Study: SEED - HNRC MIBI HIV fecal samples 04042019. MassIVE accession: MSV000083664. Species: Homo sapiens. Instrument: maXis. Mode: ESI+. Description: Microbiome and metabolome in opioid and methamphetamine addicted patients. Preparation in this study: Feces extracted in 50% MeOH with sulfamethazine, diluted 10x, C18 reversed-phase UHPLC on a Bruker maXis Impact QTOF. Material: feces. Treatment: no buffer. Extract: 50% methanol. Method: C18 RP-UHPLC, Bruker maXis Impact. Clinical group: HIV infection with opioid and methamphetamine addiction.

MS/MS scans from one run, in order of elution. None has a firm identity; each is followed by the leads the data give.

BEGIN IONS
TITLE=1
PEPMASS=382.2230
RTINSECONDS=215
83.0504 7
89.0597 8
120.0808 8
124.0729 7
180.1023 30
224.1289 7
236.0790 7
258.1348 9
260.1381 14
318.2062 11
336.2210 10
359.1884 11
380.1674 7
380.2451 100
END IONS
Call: Losses from the precursor: CH2O2 + H2O to 318.2062. Best ion formula, uncertain: C20H32NO6+. Some main peaks are unassigned, so the spectrum may be mixed.

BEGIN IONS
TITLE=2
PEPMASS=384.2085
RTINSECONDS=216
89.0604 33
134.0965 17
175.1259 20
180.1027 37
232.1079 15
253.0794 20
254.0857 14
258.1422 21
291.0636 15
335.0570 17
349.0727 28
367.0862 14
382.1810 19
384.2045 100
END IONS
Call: Fragments with one fitting formula: 134.0965 C9H12N+, 89.0604 C4H9O2+. Often a marker: 89.0604 (polyethylene glycol unit); isomers are possible. No formula scored well. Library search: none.

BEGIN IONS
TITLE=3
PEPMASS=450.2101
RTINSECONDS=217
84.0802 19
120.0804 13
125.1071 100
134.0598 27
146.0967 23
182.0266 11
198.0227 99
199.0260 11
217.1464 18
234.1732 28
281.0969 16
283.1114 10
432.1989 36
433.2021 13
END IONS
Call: Losses from the precursor: H2O to 432.1989. Best ion formula, uncertain: C22H32N3O5S+. A better scan would help confirm this.
Ranked candidates for C22H31N3O5S [M+H]+: 9% CC(=O)Nc1ccc(S(=O)(=O)N(CC(O)C(N)Cc2ccccc2)CC(C)(C)O)cc1 (in silico); 3% CC(=O)Nc1ccc(S(=O)(=O)N(CC(C)CO)CC(O)C(N)Cc2ccccc2)cc1 (in silico); 88% none of these

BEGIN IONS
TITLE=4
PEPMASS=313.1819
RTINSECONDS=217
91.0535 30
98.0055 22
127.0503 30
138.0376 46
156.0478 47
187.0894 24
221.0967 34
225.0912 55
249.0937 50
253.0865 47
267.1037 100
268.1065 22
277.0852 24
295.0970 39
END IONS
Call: No formula scored well. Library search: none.

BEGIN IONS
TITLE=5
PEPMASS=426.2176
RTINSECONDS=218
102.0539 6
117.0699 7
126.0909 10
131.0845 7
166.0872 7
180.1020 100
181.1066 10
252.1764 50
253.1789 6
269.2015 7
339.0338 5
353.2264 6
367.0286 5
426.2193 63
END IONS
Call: Fragments with one fitting formula: 117.0699 C9H9+, 102.0539 C4H8NO2+. No formula scored well. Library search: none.

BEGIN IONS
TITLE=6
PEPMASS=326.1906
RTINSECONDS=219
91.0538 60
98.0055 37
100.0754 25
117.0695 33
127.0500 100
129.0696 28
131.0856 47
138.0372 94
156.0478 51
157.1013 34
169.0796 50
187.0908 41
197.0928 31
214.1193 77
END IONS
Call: Fragments with one fitting formula: 157.1013 C12H13+, 131.0856 C10H11+, 129.0696 C10H9+, 117.0695 C9H9+. No formula scored well. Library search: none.

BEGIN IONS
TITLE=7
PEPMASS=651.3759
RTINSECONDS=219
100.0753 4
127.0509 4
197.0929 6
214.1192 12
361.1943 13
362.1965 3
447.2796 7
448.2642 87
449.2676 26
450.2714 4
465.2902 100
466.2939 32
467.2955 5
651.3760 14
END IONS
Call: Fragments: 361.1943 C20H29N2O2S+, 214.1192 C9H16N3O3+. [M+H]+ of C35H50N6O4S; a weak lead is CN(Cc1csc(C(C)(C)O)n1)C(=O)NC(CCN1CCOCC1)C(=O)NC(CCC(N)Cc1ccccc1)Cc1ccccc1 or something close to it. Likely class: Carboxylic acids and derivatives.
Ranked candidates for C35H50N6O4S [M+H]+: 27% CC(CO)c1nc(CN(C)C(=O)NC(CCN2CCOCC2)C(=O)NC(CCC(N)Cc2ccccc2)Cc2ccccc2)cs1; 7% CN(Cc1csc(C(C)(C)O)n1)C(=O)NC(CCN1CCOCC1)C(=O)NC(CCC(N)Cc1ccccc1)Cc1ccccc1; 66% none of these

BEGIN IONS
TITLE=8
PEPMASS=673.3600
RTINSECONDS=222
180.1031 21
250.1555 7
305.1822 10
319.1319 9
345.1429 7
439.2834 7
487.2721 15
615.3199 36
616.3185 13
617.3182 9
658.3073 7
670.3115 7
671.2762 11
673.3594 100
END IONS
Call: Ranked ion formulas (unconfirmed): C41H50N2NaO5+ 0.16. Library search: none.

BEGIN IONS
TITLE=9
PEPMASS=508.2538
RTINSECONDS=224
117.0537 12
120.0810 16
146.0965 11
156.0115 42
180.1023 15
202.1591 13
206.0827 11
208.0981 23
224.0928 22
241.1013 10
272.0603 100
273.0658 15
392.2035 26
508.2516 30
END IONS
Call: Fragments with one fitting formula: 146.0965 C10H12N+, 120.0810 C8H10N+, 117.0537 C5H9O3+. Often a marker: 120.0810 (phenylalanine immonium); isomers are possible. No formula scored well. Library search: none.

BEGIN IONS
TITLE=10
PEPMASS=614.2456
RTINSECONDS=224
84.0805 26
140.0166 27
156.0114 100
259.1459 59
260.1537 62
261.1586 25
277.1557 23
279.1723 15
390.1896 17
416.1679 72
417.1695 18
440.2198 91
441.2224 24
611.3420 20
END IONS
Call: Fragments with one fitting formula: 84.0805 C5H10N+. Often a marker: 84.0805 (lysine or pipecolate immonium); isomers are possible. No formula scored well. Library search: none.

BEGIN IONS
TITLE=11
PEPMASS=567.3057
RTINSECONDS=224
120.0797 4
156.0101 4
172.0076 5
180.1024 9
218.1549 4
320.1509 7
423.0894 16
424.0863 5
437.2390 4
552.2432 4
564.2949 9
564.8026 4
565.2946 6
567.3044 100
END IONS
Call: No formula scored well. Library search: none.

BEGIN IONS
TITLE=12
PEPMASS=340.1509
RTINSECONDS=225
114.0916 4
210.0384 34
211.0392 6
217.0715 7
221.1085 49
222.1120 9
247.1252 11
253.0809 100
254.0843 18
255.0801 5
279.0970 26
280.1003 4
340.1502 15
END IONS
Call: Assigned ions: 253.0809 C15H13N2S+, 210.0384 C13H8NS+. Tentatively Quetiapine Hydroxy Impurity, OCCN1CCN(C2=Nc3ccccc3Sc3ccccc32)CC1 (C19H21N3OS, [M+H]+). Likely class: Benzothiazepines.
Ranked candidates for C19H21N3OS [M+H]+: 68% Quetiapine Hydroxy Impurity, OCCN1CCN(C2=Nc3ccccc3Sc3ccccc32)CC1; 3% [CH2-][S+]1C2=C(C=C=C2)C(N2CCN(CCO)CC2)=Nc2ccccc21 (in silico); 29% none of these

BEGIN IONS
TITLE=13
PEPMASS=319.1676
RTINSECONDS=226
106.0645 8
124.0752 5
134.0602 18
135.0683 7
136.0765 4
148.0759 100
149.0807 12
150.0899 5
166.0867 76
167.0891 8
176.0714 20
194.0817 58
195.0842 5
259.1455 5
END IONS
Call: C17H23N2O4+; most likely C17H22N2O4 as [M+H]+. No structure assigned.

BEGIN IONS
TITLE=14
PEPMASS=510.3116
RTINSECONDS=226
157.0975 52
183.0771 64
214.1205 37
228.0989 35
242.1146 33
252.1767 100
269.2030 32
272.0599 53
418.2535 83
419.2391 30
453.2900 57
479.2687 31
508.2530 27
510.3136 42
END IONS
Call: Losses from the precursor: CH5N to 479.2687. No formula scored well. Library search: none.

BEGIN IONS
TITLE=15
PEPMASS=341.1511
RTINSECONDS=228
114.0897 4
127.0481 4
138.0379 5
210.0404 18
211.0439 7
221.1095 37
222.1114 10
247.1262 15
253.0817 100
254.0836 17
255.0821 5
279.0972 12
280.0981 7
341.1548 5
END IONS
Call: Ion formula C19H22N3OS+; adduct and structure open. The selected precursor is its M+1 isotope peak.
